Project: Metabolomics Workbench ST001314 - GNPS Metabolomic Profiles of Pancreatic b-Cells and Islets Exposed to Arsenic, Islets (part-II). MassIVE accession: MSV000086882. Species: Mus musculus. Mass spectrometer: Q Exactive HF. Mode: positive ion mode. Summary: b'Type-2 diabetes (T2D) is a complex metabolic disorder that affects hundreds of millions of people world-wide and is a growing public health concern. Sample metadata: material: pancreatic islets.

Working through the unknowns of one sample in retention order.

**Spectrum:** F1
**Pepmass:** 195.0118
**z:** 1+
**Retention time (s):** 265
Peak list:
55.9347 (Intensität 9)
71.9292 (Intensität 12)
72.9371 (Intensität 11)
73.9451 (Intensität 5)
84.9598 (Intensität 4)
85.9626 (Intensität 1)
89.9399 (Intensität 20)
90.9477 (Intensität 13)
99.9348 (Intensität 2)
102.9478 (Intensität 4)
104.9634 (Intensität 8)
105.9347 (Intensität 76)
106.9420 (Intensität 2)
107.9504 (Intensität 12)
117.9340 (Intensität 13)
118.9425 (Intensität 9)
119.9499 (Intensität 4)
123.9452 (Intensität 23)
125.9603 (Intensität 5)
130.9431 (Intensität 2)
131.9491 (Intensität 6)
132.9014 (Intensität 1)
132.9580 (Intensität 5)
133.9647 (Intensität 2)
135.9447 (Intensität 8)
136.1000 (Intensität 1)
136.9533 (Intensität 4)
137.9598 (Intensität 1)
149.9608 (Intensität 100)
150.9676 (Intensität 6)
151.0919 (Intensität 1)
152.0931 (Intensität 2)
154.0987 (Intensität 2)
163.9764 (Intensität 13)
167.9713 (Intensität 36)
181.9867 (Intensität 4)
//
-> Likely inorganic or metal-containing ion. (p = 0.80)

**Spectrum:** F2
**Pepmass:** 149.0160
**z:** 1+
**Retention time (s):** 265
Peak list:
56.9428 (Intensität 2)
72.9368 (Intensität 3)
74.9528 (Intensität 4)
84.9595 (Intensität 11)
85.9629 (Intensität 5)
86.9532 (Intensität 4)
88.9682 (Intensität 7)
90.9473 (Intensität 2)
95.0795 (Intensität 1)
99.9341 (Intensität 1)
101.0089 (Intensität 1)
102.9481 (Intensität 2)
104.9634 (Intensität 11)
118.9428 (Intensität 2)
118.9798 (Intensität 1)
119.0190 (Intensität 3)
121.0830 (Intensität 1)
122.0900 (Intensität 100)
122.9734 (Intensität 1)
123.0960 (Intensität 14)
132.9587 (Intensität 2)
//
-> Likely inorganic or metal-containing ion. (p = 0.80)

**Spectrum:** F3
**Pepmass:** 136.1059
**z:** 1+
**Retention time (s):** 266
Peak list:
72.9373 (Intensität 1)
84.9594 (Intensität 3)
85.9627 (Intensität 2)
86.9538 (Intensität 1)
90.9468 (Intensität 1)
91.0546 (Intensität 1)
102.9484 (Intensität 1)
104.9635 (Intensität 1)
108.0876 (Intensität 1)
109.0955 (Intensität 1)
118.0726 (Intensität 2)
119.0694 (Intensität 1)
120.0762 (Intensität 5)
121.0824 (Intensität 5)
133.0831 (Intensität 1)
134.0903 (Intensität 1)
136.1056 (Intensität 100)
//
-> Precursor loses HCN to 109.0955. No formula scored well. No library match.

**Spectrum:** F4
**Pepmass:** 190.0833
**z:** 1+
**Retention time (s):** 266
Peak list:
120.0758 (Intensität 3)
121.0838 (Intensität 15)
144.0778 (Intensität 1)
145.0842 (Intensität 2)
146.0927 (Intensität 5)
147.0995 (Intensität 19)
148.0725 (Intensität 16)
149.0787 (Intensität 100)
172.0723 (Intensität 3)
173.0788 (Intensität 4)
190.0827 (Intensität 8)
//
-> Precursor loses C2H2O to 148.0725. No formula scored well. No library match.

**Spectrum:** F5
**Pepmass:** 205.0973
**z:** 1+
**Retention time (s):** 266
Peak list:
83.9300 (Intensität 1)
84.9597 (Intensität 2)
118.0650 (Intensität 5) [C8H8N+ (*c1c[nH]c2ccccc12)]
127.9560 (Intensität 2)
132.0809 (Intensität 4) [C9H10N+ (*Cc1c[nH]c2ccccc12)]
144.0806 (Intensität 10) [C10H10N+ (loss of CH3NO2)]
144.9928 (Intensität 2)
145.9671 (Intensität 4)
146.0599 (Intensität 54) [C9H8NO+ (loss of C2H5NO)]
147.0624 (Intensität 2)
159.0912 (Intensität 7) [C10H11N2+ tryptophan immonium]
159.9441 (Intensität 2)
163.0027 (Intensität 3)
163.9769 (Intensität 5)
170.0596 (Intensität 4)
172.9502 (Intensität 1)
172.9858 (Intensität 3)
175.0013 (Intensität 2)
176.9792 (Intensität 2)
177.9560 (Intensität 8)
186.9958 (Intensität 1)
188.0704 (Intensität 100) [C11H10NO2+ (loss of NH3)]
188.1001 (Intensität 2)
189.0734 (Intensität 5)
190.9958 (Intensität 26)
191.9702 (Intensität 7)
205.0966 (Intensität 2) [C11H13N2O2+ (precursor)]
//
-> [M+H]+ of C11H12N2O2, probably Tryptophan, NC(Cc1c[nH]c2ccccc12)C(=O)O. Likely class: Indoles and derivatives. (p = 0.81).
Ranked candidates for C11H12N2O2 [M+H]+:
- Tryptophan, NC(Cc1c[nH]c2ccccc12)C(=O)O 81%
- other 19%

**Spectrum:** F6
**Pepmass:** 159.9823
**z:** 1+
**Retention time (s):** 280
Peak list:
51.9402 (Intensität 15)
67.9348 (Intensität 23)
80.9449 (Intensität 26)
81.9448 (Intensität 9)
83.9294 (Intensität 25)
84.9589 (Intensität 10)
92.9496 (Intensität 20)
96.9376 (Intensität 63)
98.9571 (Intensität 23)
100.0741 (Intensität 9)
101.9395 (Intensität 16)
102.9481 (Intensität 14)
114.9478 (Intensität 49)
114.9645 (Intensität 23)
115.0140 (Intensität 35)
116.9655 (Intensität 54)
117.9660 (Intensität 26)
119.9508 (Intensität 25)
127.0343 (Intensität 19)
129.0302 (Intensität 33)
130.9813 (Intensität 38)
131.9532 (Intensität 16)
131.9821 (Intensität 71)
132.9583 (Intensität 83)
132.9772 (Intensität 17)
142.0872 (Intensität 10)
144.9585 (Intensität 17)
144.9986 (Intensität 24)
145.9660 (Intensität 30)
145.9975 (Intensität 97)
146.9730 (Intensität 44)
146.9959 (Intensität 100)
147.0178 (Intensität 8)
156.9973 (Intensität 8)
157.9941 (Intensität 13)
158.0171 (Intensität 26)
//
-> Likely inorganic or metal-containing ion. (p = 0.80)

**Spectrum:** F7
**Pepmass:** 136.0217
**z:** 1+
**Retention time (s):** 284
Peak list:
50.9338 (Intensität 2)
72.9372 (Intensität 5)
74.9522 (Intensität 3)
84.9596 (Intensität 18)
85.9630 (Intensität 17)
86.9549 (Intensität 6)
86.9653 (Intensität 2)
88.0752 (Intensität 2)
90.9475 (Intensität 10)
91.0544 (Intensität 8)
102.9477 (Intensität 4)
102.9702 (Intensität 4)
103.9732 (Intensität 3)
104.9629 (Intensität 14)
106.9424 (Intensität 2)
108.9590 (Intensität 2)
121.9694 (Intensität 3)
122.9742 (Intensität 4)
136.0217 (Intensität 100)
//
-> Likely inorganic or metal-containing ion. (p = 0.80)

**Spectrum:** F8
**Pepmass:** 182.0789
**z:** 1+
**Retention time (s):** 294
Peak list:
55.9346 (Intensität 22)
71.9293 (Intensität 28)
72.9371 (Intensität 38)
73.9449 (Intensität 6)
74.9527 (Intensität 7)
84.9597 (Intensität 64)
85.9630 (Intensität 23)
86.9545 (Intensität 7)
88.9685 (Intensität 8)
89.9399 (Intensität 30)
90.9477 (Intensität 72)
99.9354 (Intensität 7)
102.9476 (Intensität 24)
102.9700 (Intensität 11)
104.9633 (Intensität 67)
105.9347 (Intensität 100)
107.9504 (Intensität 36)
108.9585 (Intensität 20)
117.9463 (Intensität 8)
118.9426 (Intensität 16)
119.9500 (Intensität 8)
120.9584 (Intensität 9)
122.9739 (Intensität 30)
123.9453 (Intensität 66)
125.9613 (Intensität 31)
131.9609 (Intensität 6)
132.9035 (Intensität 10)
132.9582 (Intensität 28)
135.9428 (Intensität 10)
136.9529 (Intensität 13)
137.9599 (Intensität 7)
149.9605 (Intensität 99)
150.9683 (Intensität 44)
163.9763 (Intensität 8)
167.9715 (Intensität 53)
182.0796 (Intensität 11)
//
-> Likely inorganic or metal-containing ion. (p = 0.80)

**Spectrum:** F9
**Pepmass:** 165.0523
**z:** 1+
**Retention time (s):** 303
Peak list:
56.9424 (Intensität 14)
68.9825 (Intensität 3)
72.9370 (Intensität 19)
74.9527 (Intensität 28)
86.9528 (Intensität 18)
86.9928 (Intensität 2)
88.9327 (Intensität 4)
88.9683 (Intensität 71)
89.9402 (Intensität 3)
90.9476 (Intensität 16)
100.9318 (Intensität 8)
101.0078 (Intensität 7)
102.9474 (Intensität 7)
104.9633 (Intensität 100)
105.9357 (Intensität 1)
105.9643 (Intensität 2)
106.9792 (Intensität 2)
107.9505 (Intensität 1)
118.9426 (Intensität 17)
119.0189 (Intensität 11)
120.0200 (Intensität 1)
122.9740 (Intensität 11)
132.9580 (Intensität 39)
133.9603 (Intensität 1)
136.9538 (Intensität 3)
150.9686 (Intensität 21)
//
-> Likely inorganic or metal-containing ion. (p = 0.80)

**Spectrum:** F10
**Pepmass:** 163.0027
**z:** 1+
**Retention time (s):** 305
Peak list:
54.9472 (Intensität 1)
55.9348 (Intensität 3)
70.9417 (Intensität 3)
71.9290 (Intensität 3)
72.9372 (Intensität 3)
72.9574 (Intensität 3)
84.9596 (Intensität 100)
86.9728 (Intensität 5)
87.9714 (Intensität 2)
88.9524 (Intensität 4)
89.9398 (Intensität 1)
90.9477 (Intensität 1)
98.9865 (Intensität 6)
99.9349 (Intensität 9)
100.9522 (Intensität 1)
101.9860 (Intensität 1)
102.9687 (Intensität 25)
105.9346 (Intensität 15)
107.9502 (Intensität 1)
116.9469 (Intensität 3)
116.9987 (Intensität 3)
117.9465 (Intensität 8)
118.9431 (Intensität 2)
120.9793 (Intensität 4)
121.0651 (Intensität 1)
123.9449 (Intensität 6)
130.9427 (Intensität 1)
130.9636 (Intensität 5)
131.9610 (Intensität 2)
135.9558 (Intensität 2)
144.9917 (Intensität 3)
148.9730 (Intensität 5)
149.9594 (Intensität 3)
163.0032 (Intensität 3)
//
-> Likely inorganic or metal-containing ion. (p = 0.80)

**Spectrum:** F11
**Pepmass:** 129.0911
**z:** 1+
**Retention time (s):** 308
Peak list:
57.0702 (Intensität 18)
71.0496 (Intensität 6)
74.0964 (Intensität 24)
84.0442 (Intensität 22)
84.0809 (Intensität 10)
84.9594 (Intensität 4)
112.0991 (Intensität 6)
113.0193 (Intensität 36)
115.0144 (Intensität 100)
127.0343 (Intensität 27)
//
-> Best ion formula, uncertain: C7H13O2+. Some main peaks are unassigned, so the spectrum may be mixed.

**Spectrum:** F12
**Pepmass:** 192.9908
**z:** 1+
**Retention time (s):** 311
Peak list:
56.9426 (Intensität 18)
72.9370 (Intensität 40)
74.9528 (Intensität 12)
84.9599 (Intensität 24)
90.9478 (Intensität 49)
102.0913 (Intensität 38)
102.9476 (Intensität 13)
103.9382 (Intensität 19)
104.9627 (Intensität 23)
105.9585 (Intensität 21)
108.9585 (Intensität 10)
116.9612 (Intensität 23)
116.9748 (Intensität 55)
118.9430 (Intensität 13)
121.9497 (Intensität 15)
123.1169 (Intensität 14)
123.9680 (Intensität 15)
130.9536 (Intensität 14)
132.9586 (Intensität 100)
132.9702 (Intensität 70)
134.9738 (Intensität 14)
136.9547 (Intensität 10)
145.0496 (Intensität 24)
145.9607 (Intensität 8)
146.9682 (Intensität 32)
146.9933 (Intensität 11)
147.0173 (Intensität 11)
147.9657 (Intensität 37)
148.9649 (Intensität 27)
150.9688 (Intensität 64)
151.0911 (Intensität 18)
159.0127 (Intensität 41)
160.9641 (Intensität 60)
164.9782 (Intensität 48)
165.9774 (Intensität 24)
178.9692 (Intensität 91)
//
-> Likely inorganic or metal-containing ion. (p = 0.80)

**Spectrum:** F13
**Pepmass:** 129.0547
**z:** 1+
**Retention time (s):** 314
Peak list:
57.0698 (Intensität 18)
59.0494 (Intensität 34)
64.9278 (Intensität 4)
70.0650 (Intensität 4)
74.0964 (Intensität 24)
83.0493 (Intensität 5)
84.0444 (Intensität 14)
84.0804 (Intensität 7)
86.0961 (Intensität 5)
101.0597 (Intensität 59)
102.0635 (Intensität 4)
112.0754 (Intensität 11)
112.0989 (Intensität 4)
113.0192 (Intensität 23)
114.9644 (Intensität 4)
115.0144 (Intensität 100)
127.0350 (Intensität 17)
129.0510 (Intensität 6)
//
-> Best ion formula, uncertain: C6H9O3+. Some main peaks are unassigned, so the spectrum may be mixed.

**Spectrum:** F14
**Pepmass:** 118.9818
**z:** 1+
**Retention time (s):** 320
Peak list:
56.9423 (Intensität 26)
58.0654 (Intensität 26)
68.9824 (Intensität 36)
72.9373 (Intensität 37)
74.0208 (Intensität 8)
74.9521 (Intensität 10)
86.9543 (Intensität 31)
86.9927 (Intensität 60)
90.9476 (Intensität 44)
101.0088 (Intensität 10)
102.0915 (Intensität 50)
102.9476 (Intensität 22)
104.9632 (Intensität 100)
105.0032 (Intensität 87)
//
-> No formula scored well. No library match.

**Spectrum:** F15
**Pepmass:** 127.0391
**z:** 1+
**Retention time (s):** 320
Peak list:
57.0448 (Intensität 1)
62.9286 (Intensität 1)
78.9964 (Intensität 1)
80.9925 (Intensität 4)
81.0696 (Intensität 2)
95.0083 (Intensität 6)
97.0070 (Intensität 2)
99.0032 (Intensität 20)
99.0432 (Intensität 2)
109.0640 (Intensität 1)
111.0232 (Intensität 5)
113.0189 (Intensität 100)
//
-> Best ion formula, uncertain: C6H7O3+. Some main peaks are unassigned, so the spectrum may be mixed.

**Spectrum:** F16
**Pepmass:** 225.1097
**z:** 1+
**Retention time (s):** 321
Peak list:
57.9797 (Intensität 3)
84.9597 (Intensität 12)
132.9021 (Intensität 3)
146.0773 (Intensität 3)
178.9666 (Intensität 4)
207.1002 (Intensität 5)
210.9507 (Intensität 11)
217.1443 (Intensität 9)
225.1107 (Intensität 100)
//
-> Composition C10H18NaO4+; not identified further. A better scan would help confirm this.
